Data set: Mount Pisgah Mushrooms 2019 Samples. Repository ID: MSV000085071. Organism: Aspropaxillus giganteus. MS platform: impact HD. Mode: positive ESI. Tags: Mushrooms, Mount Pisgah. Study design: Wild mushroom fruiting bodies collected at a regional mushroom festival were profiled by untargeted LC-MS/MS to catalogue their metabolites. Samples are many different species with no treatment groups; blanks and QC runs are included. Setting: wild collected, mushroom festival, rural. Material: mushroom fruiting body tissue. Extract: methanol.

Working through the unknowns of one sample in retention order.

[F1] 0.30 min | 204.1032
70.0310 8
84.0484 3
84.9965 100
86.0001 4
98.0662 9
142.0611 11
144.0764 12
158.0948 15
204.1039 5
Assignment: No formula scored well. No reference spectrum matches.

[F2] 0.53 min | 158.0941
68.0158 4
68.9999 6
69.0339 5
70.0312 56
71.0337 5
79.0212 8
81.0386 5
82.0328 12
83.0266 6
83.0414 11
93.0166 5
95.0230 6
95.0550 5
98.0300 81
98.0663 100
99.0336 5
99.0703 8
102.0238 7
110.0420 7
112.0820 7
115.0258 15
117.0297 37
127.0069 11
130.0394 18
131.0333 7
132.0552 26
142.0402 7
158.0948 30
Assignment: By mass alone: 69.0339 C4H5O+. No formula scored well. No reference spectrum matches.

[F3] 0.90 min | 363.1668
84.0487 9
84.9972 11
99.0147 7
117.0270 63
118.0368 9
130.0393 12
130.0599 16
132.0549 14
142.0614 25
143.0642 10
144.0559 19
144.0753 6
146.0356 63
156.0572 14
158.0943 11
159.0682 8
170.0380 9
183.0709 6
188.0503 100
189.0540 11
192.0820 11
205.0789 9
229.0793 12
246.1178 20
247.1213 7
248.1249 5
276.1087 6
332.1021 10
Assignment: By mass alone: 132.0549 C7H6N3+, 130.0393 C7H4N3+. No formula scored well. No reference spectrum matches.

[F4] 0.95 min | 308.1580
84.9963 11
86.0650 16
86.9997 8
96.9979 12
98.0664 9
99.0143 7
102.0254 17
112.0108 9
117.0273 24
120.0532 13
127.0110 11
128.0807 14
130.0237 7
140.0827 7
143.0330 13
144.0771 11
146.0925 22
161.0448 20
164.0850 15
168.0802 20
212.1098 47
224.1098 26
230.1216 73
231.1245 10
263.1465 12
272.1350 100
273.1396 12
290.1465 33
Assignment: Losses from the precursor: H2O to 290.1465, 2 H2O to 272.1350. No formula scored well. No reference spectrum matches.

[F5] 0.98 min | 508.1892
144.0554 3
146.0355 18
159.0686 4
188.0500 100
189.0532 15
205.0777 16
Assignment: Candidate ion formulas, none certain: C25H31N3NaO5S+ (score 0.10, explains 100%). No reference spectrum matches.

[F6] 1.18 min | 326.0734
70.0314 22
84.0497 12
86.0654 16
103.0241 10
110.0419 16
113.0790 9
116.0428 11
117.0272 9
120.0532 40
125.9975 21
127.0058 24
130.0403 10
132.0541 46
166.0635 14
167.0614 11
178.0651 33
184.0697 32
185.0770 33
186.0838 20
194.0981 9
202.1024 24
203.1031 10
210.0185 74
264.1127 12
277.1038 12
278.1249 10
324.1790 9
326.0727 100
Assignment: No formula scored well. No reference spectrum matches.

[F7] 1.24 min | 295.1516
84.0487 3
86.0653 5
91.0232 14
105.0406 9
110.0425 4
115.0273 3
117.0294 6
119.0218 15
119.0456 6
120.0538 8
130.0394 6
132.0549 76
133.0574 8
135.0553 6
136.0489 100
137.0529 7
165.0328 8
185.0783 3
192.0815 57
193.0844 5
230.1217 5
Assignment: By mass alone: 132.0549 C7H6N3+, 130.0394 C7H4N3+. No formula scored well. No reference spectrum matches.

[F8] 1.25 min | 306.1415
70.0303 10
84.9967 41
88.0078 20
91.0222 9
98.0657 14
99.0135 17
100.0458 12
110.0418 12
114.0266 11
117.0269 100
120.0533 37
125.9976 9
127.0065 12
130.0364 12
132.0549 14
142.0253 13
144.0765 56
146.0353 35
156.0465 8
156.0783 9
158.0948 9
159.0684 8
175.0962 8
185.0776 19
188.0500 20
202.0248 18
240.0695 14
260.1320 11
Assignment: By mass alone: 144.0765 C5H10N3O2+. No formula scored well. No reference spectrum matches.

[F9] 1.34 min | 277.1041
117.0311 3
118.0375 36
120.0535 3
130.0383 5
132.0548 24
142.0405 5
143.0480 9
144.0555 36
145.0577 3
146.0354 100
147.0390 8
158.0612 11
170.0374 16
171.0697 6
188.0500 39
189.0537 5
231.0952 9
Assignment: Probably not a sample metabolite as such: calcium adduct ion, CaC13H21N2S+.

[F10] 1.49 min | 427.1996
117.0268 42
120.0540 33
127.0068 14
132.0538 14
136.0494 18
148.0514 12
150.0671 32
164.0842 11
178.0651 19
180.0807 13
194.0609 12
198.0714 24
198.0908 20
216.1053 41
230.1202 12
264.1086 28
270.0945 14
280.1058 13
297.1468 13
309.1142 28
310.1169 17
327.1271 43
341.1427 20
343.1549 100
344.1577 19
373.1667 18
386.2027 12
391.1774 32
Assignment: Losses from the precursor: 2 H2O to 391.1774, 3 H2O to 373.1667. No formula scored well. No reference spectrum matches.

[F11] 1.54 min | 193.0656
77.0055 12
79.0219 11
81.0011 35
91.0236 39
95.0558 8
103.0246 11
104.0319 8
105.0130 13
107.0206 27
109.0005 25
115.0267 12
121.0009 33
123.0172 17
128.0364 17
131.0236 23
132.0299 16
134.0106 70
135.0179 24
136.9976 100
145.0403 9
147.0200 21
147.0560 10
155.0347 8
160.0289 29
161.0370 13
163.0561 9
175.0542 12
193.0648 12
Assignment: Losses from the precursor: H2O to 175.0542. No formula scored well. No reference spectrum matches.

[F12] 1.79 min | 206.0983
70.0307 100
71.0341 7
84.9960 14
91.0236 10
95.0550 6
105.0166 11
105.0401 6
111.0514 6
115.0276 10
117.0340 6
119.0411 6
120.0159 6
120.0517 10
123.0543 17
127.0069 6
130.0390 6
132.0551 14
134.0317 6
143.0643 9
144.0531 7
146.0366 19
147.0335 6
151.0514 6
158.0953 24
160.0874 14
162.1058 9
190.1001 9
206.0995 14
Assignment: Losses from the precursor: CH4S to 158.0953. No formula scored well. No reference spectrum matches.

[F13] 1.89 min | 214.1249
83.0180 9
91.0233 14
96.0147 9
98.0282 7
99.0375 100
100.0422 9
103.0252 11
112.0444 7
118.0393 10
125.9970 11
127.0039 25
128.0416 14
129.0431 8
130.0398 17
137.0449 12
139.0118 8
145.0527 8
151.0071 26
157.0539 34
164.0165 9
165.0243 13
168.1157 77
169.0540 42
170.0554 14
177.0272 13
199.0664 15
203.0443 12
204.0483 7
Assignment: No formula scored well. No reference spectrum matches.

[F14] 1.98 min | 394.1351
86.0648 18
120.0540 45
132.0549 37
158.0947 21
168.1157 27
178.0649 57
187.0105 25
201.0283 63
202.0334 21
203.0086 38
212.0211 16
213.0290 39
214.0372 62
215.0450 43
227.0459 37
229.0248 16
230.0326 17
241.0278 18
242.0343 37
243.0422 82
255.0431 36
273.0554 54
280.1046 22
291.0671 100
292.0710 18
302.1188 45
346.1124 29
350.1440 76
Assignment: Losses from the precursor: CO2 to 350.1440. By mass alone: 132.0549 C7H6N3+. No formula scored well. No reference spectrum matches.

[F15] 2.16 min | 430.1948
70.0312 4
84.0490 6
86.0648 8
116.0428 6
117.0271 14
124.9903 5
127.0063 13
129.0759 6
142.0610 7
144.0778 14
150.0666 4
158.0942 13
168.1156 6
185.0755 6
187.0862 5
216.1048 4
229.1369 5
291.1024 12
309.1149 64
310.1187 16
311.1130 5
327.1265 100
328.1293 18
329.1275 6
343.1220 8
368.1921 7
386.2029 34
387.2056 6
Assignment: Losses from the precursor: CO2 to 386.2029. By mass alone: 142.0610 C5H8N3O2+. No formula scored well. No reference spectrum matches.
